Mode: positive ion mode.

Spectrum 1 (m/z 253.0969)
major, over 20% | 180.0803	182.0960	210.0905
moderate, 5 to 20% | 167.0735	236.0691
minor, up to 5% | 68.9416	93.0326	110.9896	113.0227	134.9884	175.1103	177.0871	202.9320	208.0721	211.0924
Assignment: [M+H]+ of C15H12N2O2; best candidate, uncertain: Oxcarbazepine, NC(=O)N1c2ccccc2CC(=O)c2ccccc21. Likely class: Benzazepines. Estimated probability 0.60.
Annotated peaks: 180.0803 C13H10N+; 182.0960 C13H12N+; 210.0905 C14H12NO+; 236.0691 C15H10NO2+
Chance of each structure for C15H12N2O2 [M+H]+: Oxcarbazepine, NC(=O)N1c2ccccc2CC(=O)c2ccccc21, p=0.60; Carbamazepine-10,11-epoxide, NC(=O)N1c2ccccc2C2OC2c2ccccc21, p=0.19; something else, p=0.21

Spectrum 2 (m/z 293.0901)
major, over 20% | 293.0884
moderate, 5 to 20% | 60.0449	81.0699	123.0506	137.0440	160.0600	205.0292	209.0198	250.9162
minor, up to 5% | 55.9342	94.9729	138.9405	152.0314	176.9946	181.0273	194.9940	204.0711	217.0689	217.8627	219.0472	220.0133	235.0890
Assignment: Low-mass fragments fit 81.0699 C6H9+, 60.0449 C2H6NO+. Ranked ion formulas (unconfirmed): C10H18N2O6P+ (score 0.13, explains 61%). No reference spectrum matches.

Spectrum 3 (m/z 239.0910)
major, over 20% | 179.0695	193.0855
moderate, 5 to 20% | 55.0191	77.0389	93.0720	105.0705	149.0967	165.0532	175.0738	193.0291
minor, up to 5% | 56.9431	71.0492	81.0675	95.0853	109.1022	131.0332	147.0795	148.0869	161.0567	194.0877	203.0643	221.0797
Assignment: Best ion formula, uncertain: C12H15O5+. The call may need more than this one scan. Estimated probability 0.73.
Annotated peaks: 77.0389 C6H5+; 105.0705 C8H9+; 147.0795 C10H11O+; 149.0967 C10H13O+; 179.0695 C10H11O3+; 193.0855 C11H13O3+
Chance of each structure for C12H14O5 [M+H]+: 3-carboxy-4-methyl-5-propylene-2-furanpropanoic acid, CC=Cc1oc(CCC(=O)O)c(C(=O)O)c1C, p=0.13; 3,4-dimethyl-5-carboxyethyl-2-furanacrylic acid, Cc1c(C=CC(=O)O)oc(CCC(=O)O)c1C, p=0.03; something else, p=0.84

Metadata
Source: Homo sapiens
MS platform: 6545 Q-TOF LC/MS
Dataset: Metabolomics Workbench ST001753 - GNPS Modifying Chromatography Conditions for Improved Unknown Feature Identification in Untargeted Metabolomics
